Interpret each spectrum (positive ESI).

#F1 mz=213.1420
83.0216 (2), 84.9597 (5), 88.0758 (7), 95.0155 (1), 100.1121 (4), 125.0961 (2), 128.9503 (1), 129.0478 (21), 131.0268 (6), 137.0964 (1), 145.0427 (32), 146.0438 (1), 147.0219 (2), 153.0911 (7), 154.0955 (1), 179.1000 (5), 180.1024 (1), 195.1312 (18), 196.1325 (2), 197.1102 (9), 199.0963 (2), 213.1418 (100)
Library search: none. No confident formula. Neutral losses: H2O to 195.1312. Fragments with one fitting formula: 100.1121 C6H14N+. RT 5.9 min.

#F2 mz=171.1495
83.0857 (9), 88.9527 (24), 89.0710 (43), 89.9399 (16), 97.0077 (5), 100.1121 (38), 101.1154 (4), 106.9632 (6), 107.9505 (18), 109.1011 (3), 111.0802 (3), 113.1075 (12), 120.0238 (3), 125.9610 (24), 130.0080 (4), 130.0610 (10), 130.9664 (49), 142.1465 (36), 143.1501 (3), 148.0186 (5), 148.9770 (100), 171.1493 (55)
C9H19N2O+; most likely C9H18N2O as [M+H]+. No structure assigned. Some main peaks are unassigned, so the spectrum may be mixed. RT 6.6 min.

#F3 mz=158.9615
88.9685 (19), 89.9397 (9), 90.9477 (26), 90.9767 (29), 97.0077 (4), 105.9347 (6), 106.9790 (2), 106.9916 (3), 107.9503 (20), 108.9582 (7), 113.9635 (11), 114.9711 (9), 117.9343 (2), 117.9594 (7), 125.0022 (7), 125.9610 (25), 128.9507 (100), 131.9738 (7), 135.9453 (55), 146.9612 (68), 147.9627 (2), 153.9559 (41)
Likely inorganic or metal-containing ion. RT 6.3 min.

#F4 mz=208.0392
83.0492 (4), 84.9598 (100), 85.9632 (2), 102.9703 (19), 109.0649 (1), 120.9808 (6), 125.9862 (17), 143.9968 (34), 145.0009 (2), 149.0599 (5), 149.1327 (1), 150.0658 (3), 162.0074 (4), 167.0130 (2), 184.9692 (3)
Likely calcium adduct ion: CaC7H10N3O2+. RT 6.4 min.

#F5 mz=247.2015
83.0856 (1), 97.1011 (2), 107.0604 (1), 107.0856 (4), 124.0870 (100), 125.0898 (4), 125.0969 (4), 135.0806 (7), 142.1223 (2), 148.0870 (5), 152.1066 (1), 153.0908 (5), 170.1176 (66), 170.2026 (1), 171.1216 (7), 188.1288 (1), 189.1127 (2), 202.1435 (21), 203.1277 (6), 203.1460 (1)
Best ion formula, uncertain: C12H27N2O3+. RT 5.6 min.

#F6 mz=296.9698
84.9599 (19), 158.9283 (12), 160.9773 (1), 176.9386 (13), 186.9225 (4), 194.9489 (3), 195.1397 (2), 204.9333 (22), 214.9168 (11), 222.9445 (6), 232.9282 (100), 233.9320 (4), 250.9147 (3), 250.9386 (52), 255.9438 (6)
Likely inorganic or metal-containing ion. RT 6.1 min.

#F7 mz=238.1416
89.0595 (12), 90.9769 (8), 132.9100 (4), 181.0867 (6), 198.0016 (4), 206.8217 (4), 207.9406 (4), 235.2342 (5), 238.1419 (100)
Best ion formula, uncertain: C11H21NNaO3+. RT 5.5 min.

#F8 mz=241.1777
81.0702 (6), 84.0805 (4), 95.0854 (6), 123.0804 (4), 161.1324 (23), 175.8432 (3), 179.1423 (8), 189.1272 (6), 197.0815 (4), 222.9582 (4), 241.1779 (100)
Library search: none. No confident formula. RT 6.4 min.

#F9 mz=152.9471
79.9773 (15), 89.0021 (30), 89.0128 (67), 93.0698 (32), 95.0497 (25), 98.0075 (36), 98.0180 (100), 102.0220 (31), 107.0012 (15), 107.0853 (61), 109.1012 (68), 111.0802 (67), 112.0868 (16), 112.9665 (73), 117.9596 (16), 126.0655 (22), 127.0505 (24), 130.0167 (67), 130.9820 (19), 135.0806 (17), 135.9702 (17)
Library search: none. No confident formula. RT 6.1 min.

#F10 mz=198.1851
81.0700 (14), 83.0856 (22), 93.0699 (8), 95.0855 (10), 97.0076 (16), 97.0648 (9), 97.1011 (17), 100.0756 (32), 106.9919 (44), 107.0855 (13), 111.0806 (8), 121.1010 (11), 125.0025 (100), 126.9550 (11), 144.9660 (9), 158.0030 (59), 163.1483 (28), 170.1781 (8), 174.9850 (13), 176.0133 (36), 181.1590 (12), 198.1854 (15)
Best ion formula, uncertain: C12H24NO+. Some main peaks are unassigned, so the spectrum may be mixed. RT 6.8 min.

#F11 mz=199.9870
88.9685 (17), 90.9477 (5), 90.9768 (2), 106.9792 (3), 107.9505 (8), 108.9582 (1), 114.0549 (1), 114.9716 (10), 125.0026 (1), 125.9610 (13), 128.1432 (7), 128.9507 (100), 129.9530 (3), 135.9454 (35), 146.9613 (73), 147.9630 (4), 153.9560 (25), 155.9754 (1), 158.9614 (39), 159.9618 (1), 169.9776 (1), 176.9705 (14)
Likely inorganic or metal-containing ion. RT 6.7 min.

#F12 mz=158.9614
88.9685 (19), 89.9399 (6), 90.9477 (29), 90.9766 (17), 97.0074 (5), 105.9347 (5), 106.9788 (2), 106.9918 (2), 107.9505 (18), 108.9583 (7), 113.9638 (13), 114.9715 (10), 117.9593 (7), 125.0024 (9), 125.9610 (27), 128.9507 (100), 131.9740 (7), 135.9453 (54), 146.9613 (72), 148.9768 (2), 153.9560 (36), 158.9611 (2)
Likely inorganic or metal-containing ion. RT 5.5 min.

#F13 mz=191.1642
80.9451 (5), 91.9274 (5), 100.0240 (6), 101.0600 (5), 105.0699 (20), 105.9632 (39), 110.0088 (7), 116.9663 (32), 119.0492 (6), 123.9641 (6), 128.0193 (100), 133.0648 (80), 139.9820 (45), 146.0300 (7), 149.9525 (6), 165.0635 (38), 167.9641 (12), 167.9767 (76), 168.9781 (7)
Best ion formula, uncertain: C10H23O3+. This scan alone may not settle the call. Some main peaks are unassigned, so the spectrum may be mixed. RT 6.8 min.

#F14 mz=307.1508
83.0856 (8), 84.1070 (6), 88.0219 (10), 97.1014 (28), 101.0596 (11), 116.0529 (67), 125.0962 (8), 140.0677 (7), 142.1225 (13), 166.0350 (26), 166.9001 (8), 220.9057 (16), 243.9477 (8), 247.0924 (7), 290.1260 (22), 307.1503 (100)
Best ion formula, uncertain: C15H24NaO5+. This scan alone may not settle the call. RT 6.5 min.

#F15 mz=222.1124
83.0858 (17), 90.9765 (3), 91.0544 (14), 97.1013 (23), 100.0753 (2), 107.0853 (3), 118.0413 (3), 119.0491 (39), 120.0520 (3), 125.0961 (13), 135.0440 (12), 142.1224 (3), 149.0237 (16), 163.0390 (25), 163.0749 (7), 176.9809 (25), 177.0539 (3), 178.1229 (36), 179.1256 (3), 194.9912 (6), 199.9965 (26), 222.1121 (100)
Best ion formula, uncertain: C12H16NO3+. RT 6.9 min.
Assigned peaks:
- 83.0858 = C6H11+
- 91.0544 = C7H7+
- 97.1013 = C7H13+
- 100.0753 = C5H10NO+
- 107.0853 = C8H11+
- 119.0491 = C8H7O+
- 125.0961 = C8H13O+ loss of C4H3NO2
- 135.0440 = C8H7O2+ loss of C4H9NO
- 149.0237 = C8H5O3+ loss of C4H11N
- 163.0390 = C9H7O3+ loss of C3H9N
- 163.0749 = C10H11O2+ loss of C2H5NO
- 177.0539 = C10H9O3+ loss of C2H7N
- 178.1229 = C11H16NO+ loss of CO2
- 222.1121 = C12H16NO3+ precursor

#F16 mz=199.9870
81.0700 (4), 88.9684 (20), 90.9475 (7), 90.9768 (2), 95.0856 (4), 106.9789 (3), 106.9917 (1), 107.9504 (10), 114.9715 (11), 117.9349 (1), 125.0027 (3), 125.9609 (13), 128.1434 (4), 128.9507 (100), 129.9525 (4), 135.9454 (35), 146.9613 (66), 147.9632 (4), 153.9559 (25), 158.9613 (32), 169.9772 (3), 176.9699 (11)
Likely inorganic or metal-containing ion. RT 6.0 min.

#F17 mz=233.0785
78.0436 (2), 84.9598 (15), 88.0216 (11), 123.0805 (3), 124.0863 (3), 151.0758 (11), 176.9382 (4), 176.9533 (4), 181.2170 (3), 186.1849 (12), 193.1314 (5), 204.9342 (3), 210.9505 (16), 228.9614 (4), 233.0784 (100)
The ion is C11H14NaO4+. This scan alone may not settle the call. RT 5.7 min.

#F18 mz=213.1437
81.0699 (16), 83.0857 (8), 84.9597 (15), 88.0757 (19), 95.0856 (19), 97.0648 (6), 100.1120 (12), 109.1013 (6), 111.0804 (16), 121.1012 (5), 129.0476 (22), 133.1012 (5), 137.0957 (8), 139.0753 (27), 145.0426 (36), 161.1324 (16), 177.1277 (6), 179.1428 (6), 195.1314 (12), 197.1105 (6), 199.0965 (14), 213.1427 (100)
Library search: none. No confident formula. Fragments with one fitting formula: 121.1012 C9H13+, 109.1013 C8H13+, 100.1120 C6H14N+, 95.0856 C7H11+, 83.0857 C6H11+, 81.0699 C6H9+. RT 6.6 min.

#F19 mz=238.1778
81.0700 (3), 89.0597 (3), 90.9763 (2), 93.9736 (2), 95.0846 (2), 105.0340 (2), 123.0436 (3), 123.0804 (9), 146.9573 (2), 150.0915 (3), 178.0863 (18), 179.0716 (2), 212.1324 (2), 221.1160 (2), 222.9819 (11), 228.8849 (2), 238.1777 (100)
Best ion formula, uncertain: C12H25NNaO2+. This scan alone may not settle the call. RT 6.7 min.

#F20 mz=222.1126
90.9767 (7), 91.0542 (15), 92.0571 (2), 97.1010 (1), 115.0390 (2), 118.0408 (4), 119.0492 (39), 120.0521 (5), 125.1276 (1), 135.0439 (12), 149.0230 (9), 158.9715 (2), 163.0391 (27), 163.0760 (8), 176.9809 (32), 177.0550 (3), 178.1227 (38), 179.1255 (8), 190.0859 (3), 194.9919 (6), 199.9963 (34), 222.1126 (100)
Best ion formula, uncertain: C12H16NO3+. RT 5.8 min.
Assigned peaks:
- 91.0542 = C7H7+
- 115.0390 = C5H7O3+
- 119.0492 = C8H7O+
- 135.0439 = C8H7O2+ loss of C4H9NO
- 149.0230 = C8H5O3+ loss of C4H11N
- 163.0391 = C9H7O3+ loss of C3H9N
- 163.0760 = C10H11O2+ loss of C2H5NO
- 177.0550 = C10H9O3+ loss of C2H7N
- 178.1227 = C11H16NO+ loss of CO2
- 190.0859 = C11H12NO2+ loss of CH4O
- 222.1126 = C12H16NO3+ precursor

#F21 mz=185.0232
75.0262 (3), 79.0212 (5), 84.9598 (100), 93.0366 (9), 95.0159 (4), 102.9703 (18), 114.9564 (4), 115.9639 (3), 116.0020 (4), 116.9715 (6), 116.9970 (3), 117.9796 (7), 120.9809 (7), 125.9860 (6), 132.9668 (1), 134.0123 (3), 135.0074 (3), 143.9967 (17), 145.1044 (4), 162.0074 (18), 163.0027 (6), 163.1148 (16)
Likely calcium adduct ion: CaC5H9N2O3+. RT 6.3 min.

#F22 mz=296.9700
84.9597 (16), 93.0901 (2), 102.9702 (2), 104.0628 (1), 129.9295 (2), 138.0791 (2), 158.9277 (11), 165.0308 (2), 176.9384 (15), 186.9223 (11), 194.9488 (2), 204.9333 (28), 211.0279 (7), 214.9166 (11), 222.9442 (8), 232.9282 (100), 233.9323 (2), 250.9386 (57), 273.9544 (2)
Likely inorganic or metal-containing ion. RT 6.5 min.

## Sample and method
Instrument: Q Exactive
Run details: run type: blank; method: positive mode
Project: Marine DOM Hawaii K-Bay Survey
